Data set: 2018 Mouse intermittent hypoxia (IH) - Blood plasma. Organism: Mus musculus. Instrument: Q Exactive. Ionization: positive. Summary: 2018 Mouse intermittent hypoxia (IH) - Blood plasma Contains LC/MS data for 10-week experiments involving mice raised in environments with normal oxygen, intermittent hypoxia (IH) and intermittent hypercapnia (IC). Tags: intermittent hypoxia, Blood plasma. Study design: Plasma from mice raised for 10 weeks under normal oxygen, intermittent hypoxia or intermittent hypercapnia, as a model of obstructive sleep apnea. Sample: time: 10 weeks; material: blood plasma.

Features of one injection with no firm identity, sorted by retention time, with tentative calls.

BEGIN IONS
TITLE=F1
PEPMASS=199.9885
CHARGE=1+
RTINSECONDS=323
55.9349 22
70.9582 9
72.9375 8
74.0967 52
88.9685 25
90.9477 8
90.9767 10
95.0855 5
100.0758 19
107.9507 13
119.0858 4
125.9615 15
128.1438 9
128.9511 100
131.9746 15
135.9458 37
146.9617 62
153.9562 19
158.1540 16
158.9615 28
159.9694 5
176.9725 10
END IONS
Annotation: Likely inorganic or metal-containing ion.

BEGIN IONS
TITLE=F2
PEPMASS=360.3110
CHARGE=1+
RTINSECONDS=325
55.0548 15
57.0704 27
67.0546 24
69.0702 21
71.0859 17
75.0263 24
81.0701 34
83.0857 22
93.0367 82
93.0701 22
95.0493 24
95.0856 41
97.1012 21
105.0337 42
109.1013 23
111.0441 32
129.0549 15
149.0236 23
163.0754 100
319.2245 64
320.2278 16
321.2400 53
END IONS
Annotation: Ion C20H42NO4+, likely [M+NH4]+ of C20H38O4; structure open.
Peak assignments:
  129.0549 C6H9O3+
  111.0441 C6H7O2+
  109.1013 C8H13+
  105.0337 C7H5O+
  97.1012 C7H13+
  95.0856 C7H11+
  95.0493 C6H7O+
  93.0701 C7H9+
  83.0857 C6H11+
  81.0701 C6H9+
  71.0859 C5H11+
  69.0702 C5H9+
  67.0546 C5H7+
  57.0704 C4H9+
  55.0548 C4H7+

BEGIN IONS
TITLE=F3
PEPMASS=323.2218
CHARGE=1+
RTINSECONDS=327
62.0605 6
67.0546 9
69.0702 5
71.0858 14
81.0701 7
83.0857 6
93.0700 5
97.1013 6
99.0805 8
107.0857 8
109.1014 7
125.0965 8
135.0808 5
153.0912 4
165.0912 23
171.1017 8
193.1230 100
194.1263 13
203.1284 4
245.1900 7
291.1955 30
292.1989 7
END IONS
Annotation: Ion C19H31O4+, likely [M+H]+ of C19H30O4; structure open.
Peak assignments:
  291.1955 C18H27O3+ loss of CH4O
  245.1900 C17H25O+ loss of C2H6O3
  193.1230 C12H17O2+ loss of C7H14O2
  171.1017 C9H15O3+ loss of C10H16O
  165.0912 C10H13O2+ loss of C9H18O2
  153.0912 C9H13O2+ loss of C10H18O2
  135.0808 C9H11O+ loss of C10H20O3
  125.0965 C8H13O+ loss of C11H18O3
  109.1014 C8H13+
  107.0857 C8H11+
  99.0805 C6H11O+
  97.1013 C7H13+
  93.0700 C7H9+
  83.0857 C6H11+
  81.0701 C6H9+
  71.0858 C5H11+
  69.0702 C5H9+
  67.0546 C5H7+

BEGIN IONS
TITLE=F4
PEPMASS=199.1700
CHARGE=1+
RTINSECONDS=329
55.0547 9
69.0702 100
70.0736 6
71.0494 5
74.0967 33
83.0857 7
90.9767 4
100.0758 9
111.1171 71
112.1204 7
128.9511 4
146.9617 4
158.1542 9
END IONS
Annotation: Ion C12H23O2+, likely [M+H]+ of C12H22O2; structure open.
Peak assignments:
  111.1171 C8H15+ loss of C4H8O2
  83.0857 C6H11+ loss of C6H12O2
  71.0494 C4H7O+ loss of C8H16O
  69.0702 C5H9+ loss of C7H14O2
  55.0547 C4H7+ loss of C8H16O2

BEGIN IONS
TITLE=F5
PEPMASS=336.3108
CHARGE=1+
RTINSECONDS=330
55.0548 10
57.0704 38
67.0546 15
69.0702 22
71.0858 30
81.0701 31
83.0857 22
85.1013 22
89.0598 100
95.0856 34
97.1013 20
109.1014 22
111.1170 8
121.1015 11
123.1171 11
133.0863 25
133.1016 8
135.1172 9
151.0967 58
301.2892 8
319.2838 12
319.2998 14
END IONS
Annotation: Likely Triethylene Glycol Monododecyl Ether, CCCCCCCCCCCCOCCOCCOCCO or a close isomer (C18H38O4, [M+NH4]+).
Peak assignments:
  151.0967 C6H15O4+ loss of C12H27N
  135.1172 C10H15+
  133.1016 C10H13+
  123.1171 C9H15+
  121.1015 C9H13+
  111.1170 C8H15+
  109.1014 C8H13+
  97.1013 C7H13+
  95.0856 C7H11+
  85.1013 C6H13+
  83.0857 C6H11+
  81.0701 C6H9+
  71.0858 C5H11+
  69.0702 C5H9+
  67.0546 C5H7+
  57.0704 C4H9+
  55.0548 C4H7+
Candidates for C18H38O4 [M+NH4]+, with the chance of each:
  0.75 Triethylene Glycol Monododecyl Ether, CCCCCCCCCCCCOCCOCCOCCO
  0.03 2-[2-[2-(10-methylundecoxy)ethoxy]ethoxy]ethanol, CC(C)CCCCCCCCCOCCOCCOCCO
  0.22 none of these

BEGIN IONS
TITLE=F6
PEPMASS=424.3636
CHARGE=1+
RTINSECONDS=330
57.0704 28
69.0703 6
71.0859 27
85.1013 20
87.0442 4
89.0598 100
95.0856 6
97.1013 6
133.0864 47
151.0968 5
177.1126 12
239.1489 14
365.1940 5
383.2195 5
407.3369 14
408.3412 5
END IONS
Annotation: Tentatively Laureth-5, CCCCCCCCCCCCOCCOCCOCCOCCOCCO or a related isomer (C22H46O6, [M+NH4]+). Class: Organooxygen compounds.
Peak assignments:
  407.3369 C22H47O6+ loss of NH3
  239.1489 C10H23O6+ loss of C12H27N
  151.0968 C6H15O4+
  97.1013 C7H13+
  95.0856 C7H11+
  87.0442 C4H7O2+
  85.1013 C6H13+
  71.0859 C5H11+
  69.0703 C5H9+
  57.0704 C4H9+
Candidates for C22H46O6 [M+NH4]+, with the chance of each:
  0.68 Laureth-5, CCCCCCCCCCCCOCCOCCOCCOCCOCCO
  0.07 CCCCCC(C)CCCCCOCCOCCOCCOCCOCCO
  0.06 CCCCCCCCC(C)CCOCCOCCOCCOCCOCCO
  0.03 CCCCCCC(C)CCCCOCCOCCOCCOCCOCCO
  0.16 none of these

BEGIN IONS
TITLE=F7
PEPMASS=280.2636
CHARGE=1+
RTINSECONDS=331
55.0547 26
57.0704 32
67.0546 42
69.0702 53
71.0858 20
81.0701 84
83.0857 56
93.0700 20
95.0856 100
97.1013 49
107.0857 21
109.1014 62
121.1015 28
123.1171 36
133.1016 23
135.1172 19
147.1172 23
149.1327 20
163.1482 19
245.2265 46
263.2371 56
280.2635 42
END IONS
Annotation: A weak lead: FA 18:2 amide, C18H33NO, [M+H]+.
Peak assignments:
  280.2635 C18H34NO+ (precursor)
  263.2371 C18H31O+ loss of NH3
  245.2265 C18H29+ loss of H2O + NH3
  163.1482 C12H19+ loss of C6H15NO
  149.1327 C11H17+ loss of C7H17NO
  147.1172 C11H15+ loss of C7H19NO
  135.1172 C10H15+ loss of C8H19NO
  133.1016 C10H13+ loss of C8H21NO
  123.1171 C9H15+ loss of C9H19NO
  121.1015 C9H13+ loss of C9H21NO
  109.1014 C8H13+ loss of C10H21NO
  107.0857 C8H11+ loss of C10H23NO
  97.1013 C7H13+ loss of C11H21NO
  95.0856 C7H11+ loss of C11H23NO
  93.0700 C7H9+ loss of C11H25NO
  83.0857 C6H11+ loss of C12H23NO
  81.0701 C6H9+ loss of C12H25NO
  71.0858 C5H11+
  69.0702 C5H9+
  67.0546 C5H7+
  57.0704 C4H9+
  55.0547 C4H7+

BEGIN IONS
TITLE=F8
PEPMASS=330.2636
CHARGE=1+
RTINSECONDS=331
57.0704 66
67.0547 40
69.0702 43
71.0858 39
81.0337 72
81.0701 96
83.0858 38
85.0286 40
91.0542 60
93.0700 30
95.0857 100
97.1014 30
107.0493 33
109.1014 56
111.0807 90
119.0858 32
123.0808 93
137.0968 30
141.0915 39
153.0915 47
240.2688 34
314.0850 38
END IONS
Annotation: Tentative formulas, best first: C18H36NO4+ (96% of fragment height). Assuming C18H36NO4+: fragments: 240.2688 C16H34N+, 153.0915 C9H13O2+, 141.0915 C8H13O2+, 137.0968 C9H13O+, 123.0808 C8H11O+, 119.0858 C9H11+, 111.0807 C7H11O+, 109.1014 C8H13+, 107.0493 C7H7O+, 97.1014 C7H13+, 95.0857 C7H11+, 93.0700 C7H9+, 91.0542 C7H7+, 85.0286 C4H5O2+, 83.0858 C6H11+, 81.0701 C6H9+, 81.0337 C5H5O+, 71.0858 C5H11+, 69.0702 C5H9+, 67.0547 C5H7+, 57.0704 C4H9+. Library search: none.

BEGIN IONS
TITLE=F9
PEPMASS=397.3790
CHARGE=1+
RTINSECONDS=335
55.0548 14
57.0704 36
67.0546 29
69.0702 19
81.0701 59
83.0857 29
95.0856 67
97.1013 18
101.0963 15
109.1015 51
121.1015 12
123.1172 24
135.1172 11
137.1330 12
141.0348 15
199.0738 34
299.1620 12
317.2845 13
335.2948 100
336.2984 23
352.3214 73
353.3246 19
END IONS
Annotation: Neutral losses: C2H7N to 352.3214. Fragments with one fitting formula: 137.1330 C10H17+, 135.1172 C10H15+, 123.1172 C9H15+, 121.1015 C9H13+, 109.1015 C8H13+, 101.0963 C6H13O+, 97.1013 C7H13+, 95.0856 C7H11+, 83.0857 C6H11+, 81.0701 C6H9+, 69.0702 C5H9+, 67.0546 C5H7+, 57.0704 C4H9+, 55.0548 C4H7+. Tentative formulas, best first: C24H49N2O2+ (67% of fragment height). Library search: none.

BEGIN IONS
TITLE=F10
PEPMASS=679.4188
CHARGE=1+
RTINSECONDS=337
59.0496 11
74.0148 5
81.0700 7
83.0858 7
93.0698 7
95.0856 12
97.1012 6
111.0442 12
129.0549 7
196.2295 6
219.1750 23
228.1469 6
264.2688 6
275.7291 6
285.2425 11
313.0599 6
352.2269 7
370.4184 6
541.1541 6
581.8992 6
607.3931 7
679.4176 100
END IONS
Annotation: Likely CC(C)(C)c1cc(CCC(=O)OCC(CO)(CO)COC(=O)CCc2cc(C(C)(C)C)c(O)c(C(C)(C)C)c2)cc(C(C)(C)C)c1O (C39H60O8, [M+Na]+). Class: Benzene and substituted derivatives. Another ion of the same compound would help confirm this.
Peak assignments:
  679.4176 C39H60NaO8+ (precursor)
  285.2425 C17H33O3+
  219.1750 C15H23O+ (piece *Cc1cc(C(C)(C)C)c(O)c(C(C)(C)C)c1)
  129.0549 C6H9O3+
  111.0442 C6H7O2+
  97.1012 C7H13+
  95.0856 C7H11+
  93.0698 C7H9+
  83.0858 C6H11+
  81.0700 C6H9+
  59.0496 C3H7O+

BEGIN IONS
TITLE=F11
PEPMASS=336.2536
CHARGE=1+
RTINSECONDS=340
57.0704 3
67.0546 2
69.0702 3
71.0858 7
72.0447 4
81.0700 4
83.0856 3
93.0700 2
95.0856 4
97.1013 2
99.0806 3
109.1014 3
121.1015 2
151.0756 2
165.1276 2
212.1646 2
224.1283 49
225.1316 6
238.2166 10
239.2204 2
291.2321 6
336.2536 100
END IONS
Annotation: Ion C20H34NO3+, likely [M+H]+ of C20H33NO3; structure open.
Peak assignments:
  336.2536 C20H34NO3+ (precursor)
  291.2321 C19H31O2+ loss of CH3NO
  238.2166 C15H28NO+ loss of C5H6O2
  224.1283 C12H18NO3+ loss of C8H16
  165.1276 C11H17O+ loss of C9H17NO2
  109.1014 C8H13+
  99.0806 C6H11O+
  97.1013 C7H13+
  95.0856 C7H11+
  93.0700 C7H9+
  83.0856 C6H11+
  81.0700 C6H9+
  72.0447 C3H6NO+
  71.0858 C5H11+
  69.0702 C5H9+
  57.0704 C4H9+

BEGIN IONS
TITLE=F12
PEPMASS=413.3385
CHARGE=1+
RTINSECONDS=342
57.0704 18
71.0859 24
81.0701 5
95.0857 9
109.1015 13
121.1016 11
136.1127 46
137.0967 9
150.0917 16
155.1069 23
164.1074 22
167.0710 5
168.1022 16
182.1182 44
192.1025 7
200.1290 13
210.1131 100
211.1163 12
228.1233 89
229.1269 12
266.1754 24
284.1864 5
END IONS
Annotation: Tentative composition C23H45N2O4+.
Peak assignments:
  284.1864 C15H26NO4+ loss of C8H19N
  228.1233 C11H18NO4+ loss of C12H27N
  210.1131 C11H16NO3+
  200.1290 C10H18NO3+
  192.1025 C11H14NO2+
  182.1182 C10H16NO2+
  168.1022 C9H14NO2+
  167.0710 C9H11O3+
  164.1074 C10H14NO+
  155.1069 C9H15O2+
  150.0917 C9H12NO+
  137.0967 C9H13O+
  136.1127 C9H14N+
  121.1016 C9H13+
  109.1015 C8H13+
  95.0857 C7H11+
  81.0701 C6H9+
  71.0859 C5H11+
  57.0704 C4H9+

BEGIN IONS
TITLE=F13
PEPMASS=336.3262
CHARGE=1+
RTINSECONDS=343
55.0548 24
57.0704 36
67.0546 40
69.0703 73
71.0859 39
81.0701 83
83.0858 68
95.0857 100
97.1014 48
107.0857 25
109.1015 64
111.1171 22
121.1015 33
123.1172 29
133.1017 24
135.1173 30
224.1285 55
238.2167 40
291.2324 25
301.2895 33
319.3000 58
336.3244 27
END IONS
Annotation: A weak lead: FA 22:2 amide, C22H41NO, [M+H]+.
Peak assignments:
  336.3244 C22H42NO+ (precursor)
  319.3000 C22H39O+ loss of NH3
  301.2895 C22H37+ loss of H2O + NH3
  238.2167 C15H28NO+ loss of C7H14
  135.1173 C10H15+
  133.1017 C10H13+
  123.1172 C9H15+
  121.1015 C9H13+
  111.1171 C8H15+
  109.1015 C8H13+
  107.0857 C8H11+
  97.1014 C7H13+
  95.0857 C7H11+
  83.0858 C6H11+
  81.0701 C6H9+
  71.0859 C5H11+
  69.0703 C5H9+
  67.0546 C5H7+
  57.0704 C4H9+
  55.0548 C4H7+

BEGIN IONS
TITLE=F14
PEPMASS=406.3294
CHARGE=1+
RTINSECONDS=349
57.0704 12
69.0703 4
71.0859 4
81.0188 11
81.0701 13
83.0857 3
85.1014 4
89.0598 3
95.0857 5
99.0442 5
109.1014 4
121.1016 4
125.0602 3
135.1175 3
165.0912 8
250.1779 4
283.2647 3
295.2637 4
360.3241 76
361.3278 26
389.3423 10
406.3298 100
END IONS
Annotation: Tentative composition C23H45NNaO3+.
Peak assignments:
  406.3298 C23H45NNaO3+ (precursor)
  360.3241 C22H43NNaO+ loss of CH2O2
  295.2637 C19H35O2+ loss of C4H10NNaO
  250.1779 C13H25NNaO2+ loss of C10H20O
  165.0912 C10H13O2+
  125.0602 C7H9O2+
  121.1016 C9H13+
  109.1014 C8H13+
  99.0442 C5H7O2+
  95.0857 C7H11+
  85.1014 C6H13+
  81.0701 C6H9+
  71.0859 C5H11+
  69.0703 C5H9+
  57.0704 C4H9+
Candidates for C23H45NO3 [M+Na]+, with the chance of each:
  0.10 Serinolamide A, CCCCCCCCCCCCCC=CCCC(=O)N(C)C(CO)COC
  0.90 none of these

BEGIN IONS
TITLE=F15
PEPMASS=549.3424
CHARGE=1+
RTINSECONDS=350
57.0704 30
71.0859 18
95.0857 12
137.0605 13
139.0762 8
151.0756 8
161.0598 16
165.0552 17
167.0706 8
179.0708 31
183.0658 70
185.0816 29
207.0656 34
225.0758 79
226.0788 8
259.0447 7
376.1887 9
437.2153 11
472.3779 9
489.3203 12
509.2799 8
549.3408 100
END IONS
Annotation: Tentative composition C31H49O8+.
Peak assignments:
  549.3408 C31H49O8+ (precursor)
  376.1887 C21H28O6+•
  259.0447 C10H11O8+
  225.0758 C11H13O5+
  207.0656 C11H11O4+
  185.0816 C9H13O4+
  183.0658 C9H11O4+
  179.0708 C10H11O3+
  167.0706 C9H11O3+
  165.0552 C9H9O3+
  161.0598 C10H9O2+
  151.0756 C9H11O2+
  139.0762 C8H11O2+
  137.0605 C8H9O2+
  95.0857 C7H11+
  71.0859 C5H11+
  57.0704 C4H9+

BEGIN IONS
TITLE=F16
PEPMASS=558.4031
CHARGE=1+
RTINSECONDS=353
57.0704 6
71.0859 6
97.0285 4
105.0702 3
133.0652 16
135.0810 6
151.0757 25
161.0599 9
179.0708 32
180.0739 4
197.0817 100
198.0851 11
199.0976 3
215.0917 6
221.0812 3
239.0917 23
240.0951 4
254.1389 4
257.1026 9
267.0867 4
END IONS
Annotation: Ion C30H56NO8+, likely [M+NH4]+ of C30H52O8; structure open.
Peak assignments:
  257.1026 C12H17O6+
  239.0917 C12H15O5+
  215.0917 C10H15O5+
  197.0817 C10H13O4+
  179.0708 C10H11O3+
  161.0599 C10H9O2+
  151.0757 C9H11O2+
  135.0810 C9H11O+
  133.0652 C9H9O+
  71.0859 C5H11+
  57.0704 C4H9+

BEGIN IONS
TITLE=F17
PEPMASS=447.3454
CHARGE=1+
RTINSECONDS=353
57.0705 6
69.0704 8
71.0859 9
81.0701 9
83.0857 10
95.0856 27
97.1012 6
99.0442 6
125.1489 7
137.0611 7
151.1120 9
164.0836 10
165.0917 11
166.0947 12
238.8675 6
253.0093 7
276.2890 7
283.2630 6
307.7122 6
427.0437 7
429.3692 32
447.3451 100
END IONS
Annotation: Ion C26H48NaO4+, likely [M+Na]+ of C26H48O4; structure open. Another ion of the same compound would help confirm this.
Peak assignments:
  447.3451 C26H48NaO4+ (precursor)
  283.2630 C18H35O2+ loss of C8H13NaO2
  165.0917 C10H13O2+
  164.0836 C10H12O2+•
  151.1120 C10H15O+
  99.0442 C5H7O2+
  97.1012 C7H13+
  95.0856 C7H11+
  83.0857 C6H11+
  81.0701 C6H9+
  71.0859 C5H11+
  69.0704 C5H9+
  57.0705 C4H9+

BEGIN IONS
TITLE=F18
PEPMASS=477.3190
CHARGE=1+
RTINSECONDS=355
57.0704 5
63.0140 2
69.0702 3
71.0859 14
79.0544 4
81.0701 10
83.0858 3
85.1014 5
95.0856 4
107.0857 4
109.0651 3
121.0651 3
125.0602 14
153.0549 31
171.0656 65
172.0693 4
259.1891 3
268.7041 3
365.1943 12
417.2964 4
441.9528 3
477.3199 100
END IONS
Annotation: Tentative composition C26H46NaO6+.
Peak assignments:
  477.3199 C26H46NaO6+ (precursor)
  365.1943 C18H30NaO6+ loss of C8H16
  171.0656 C8H11O4+
  153.0549 C8H9O3+
  125.0602 C7H9O2+
  121.0651 C8H9O+
  109.0651 C7H9O+
  107.0857 C8H11+
  95.0856 C7H11+
  85.1014 C6H13+
  83.0858 C6H11+
  81.0701 C6H9+
  79.0544 C6H7+
  71.0859 C5H11+
  69.0702 C5H9+
  57.0704 C4H9+

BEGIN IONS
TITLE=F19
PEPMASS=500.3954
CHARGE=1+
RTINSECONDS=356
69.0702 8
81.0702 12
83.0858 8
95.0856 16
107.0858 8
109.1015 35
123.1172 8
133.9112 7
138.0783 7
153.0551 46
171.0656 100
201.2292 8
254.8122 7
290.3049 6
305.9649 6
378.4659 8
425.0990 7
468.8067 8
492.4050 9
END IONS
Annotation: Fragments with one fitting formula: 171.0656 C8H11O4+, 153.0551 C8H9O3+, 123.1172 C9H15+, 109.1015 C8H13+, 107.0858 C8H11+, 95.0856 C7H11+, 83.0858 C6H11+, 81.0702 C6H9+, 69.0702 C5H9+. No confident formula. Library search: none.

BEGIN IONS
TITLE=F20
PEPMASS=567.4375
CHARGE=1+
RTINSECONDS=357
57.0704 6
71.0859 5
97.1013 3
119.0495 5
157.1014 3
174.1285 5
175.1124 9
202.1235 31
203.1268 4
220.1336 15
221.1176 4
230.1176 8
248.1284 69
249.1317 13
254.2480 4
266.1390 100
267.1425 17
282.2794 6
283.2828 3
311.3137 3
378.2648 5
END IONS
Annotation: Tentative composition C32H59N2O6+.
Peak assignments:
  378.2648 C22H36NO4+ loss of C10H23NO2
  282.2794 C18H36NO+
  266.1390 C14H20NO4+
  248.1284 C14H18NO3+
  230.1176 C14H16NO2+
  221.1176 C13H17O3+
  220.1336 C13H18NO2+
  202.1235 C13H16NO+
  175.1124 C12H15O+
  174.1285 C12H16N+
  119.0495 C8H7O+
  71.0859 C5H11+
  57.0704 C4H9+

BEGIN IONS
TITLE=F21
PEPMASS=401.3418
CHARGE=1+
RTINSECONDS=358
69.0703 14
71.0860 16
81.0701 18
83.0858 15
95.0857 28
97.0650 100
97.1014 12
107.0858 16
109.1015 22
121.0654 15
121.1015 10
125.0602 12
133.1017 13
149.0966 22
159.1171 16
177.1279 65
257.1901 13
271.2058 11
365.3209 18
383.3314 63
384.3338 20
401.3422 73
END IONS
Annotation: Tentatively 7-alpha-hydroxy-4-cholesten-3-one, CC(C)CCCC(C)C1CCC2C3C(O)CC4=CC(=O)CCC4(C)C3CCC12C (C27H44O2, [M+H]+).
Peak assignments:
  401.3422 C27H45O2+ (precursor)
  383.3314 C27H43O+ loss of H2O
  365.3209 C27H41+ loss of 2 H2O
  271.2058 C19H27O+ loss of C8H18O
  257.1901 C18H25O+ loss of C9H20O
  177.1279 C12H17O+
  159.1171 C12H15+
  149.0966 C10H13O+
  133.1017 C10H13+
  125.0602 C7H9O2+
  121.1015 C9H13+
  121.0654 C8H9O+
  109.1015 C8H13+
  107.0858 C8H11+
  97.1014 C7H13+
  97.0650 C6H9O+
  95.0857 C7H11+
  83.0858 C6H11+
  81.0701 C6H9+
  71.0860 C5H11+
  69.0703 C5H9+
Candidates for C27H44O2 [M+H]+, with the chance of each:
  0.53 7-alpha-hydroxy-4-cholesten-3-one, CC(C)CCCC(C)C1CCC2C3C(O)CC4=CC(=O)CCC4(C)C3CCC12C
  0.08 CC(C)CCCC(C)C1CC(O)C2C3CC=C4CC(=O)CCC4(C)C3CCC12C
  0.06 CC(C)CCCC(C)C1CCC2C3CC(O)C4=CC(=O)CCC4(C)C3CCC12C
  0.05 CC(C)CCCC(C)C1CCC2C3CCC4=CC(=O)CCC4(C)C3C(O)CC12C
  0.04 CC(C)CCCC(C)C1CCC2C3CCC4=CC(=O)CC(O)C4(C)C3CCC12C
  0.24 none of these

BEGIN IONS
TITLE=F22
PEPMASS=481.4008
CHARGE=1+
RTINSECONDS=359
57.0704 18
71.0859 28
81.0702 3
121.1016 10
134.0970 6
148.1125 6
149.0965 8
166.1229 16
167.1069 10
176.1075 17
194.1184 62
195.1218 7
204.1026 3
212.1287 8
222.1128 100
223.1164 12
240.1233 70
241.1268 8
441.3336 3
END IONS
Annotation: Ion C28H53N2O4+, likely [M+NH4]+ of C28H49NO4; structure open.
Peak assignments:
  240.1233 C12H18NO4+
  222.1128 C12H16NO3+
  212.1287 C11H18NO3+
  194.1184 C11H16NO2+
  176.1075 C11H14NO+
  167.1069 C10H15O2+
  166.1229 C10H16NO+
  149.0965 C10H13O+
  148.1125 C10H14N+
  134.0970 C9H12N+
  121.1016 C9H13+
  71.0859 C5H11+
  57.0704 C4H9+
